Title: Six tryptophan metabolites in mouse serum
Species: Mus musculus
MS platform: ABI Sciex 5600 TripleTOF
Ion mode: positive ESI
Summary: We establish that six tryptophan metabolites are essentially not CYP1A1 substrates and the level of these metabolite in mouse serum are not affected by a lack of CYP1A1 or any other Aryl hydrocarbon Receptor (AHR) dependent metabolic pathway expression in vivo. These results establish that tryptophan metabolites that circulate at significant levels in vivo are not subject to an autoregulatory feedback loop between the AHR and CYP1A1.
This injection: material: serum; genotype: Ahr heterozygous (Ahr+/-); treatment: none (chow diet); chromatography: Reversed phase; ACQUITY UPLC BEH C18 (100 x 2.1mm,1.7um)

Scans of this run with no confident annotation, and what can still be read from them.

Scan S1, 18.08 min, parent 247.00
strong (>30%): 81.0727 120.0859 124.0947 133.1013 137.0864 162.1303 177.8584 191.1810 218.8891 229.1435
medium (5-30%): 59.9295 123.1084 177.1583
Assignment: Likely inorganic or metal-containing ion. This scan alone may not settle the call. Estimated probability 0.78.

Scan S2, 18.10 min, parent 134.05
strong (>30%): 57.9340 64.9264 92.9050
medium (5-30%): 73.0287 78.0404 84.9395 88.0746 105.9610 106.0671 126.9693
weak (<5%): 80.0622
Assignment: Likely inorganic or metal-containing ion. Estimated probability 0.80.

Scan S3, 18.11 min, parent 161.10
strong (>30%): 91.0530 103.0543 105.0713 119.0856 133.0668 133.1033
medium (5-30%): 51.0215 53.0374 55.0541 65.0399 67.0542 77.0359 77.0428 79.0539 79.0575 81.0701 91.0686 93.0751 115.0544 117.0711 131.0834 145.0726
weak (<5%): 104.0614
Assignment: Fragments with one fitting formula: 55.0541 C4H7+. No confident formula. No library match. The spectrum may be mixed.

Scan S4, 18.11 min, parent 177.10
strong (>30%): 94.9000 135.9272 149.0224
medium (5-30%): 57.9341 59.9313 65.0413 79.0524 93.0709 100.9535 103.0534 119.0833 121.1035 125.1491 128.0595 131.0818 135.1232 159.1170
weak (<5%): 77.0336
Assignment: Fragments with one fitting formula: 131.0818 C5H11N2O2+. No confident formula. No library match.

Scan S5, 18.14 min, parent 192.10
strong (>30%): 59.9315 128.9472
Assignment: Likely inorganic or metal-containing ion. This scan alone may not settle the call. Estimated probability 0.78.

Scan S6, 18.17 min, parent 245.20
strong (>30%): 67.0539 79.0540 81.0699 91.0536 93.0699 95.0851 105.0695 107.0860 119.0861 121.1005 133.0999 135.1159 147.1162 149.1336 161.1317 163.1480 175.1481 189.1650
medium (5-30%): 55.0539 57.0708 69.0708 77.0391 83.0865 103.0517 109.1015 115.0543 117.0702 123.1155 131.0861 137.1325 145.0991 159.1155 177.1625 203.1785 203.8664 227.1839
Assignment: Likely inorganic or metal-containing ion. This scan alone may not settle the call. Estimated probability 0.78.

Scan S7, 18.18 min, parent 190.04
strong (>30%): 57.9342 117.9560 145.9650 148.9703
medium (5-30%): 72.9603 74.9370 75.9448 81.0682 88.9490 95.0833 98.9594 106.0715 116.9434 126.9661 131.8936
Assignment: Likely inorganic or metal-containing ion. This scan alone may not settle the call. Estimated probability 0.78.

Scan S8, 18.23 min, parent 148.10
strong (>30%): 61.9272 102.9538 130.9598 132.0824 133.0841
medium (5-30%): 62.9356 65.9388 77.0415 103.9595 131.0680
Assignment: Likely inorganic or metal-containing ion. Estimated probability 0.80.

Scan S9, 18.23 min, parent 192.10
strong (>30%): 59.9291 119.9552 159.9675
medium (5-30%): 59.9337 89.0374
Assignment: Likely inorganic or metal-containing ion. This scan alone may not settle the call. Estimated probability 0.78.

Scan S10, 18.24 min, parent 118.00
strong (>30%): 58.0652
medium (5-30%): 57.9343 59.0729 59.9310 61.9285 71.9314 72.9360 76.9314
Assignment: Likely inorganic or metal-containing ion. This scan alone may not settle the call. Estimated probability 0.78.

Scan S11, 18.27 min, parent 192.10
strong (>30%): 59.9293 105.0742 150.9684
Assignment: Likely inorganic or metal-containing ion. This scan alone may not settle the call. Estimated probability 0.78.

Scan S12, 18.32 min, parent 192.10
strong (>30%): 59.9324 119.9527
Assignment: Likely inorganic or metal-containing ion. This scan alone may not settle the call. Estimated probability 0.78.

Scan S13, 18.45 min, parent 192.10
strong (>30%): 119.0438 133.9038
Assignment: Likely inorganic or metal-containing ion. This scan alone may not settle the call. Estimated probability 0.78.

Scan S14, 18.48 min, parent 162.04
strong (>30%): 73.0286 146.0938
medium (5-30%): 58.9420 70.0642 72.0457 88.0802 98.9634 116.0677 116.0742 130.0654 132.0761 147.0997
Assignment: Fragments with one fitting formula: 73.0286 C3H5O2+. No confident formula. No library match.

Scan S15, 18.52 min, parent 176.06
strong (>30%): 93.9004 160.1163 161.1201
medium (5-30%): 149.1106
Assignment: Likely inorganic or metal-containing ion. This scan alone may not settle the call. Estimated probability 0.78.
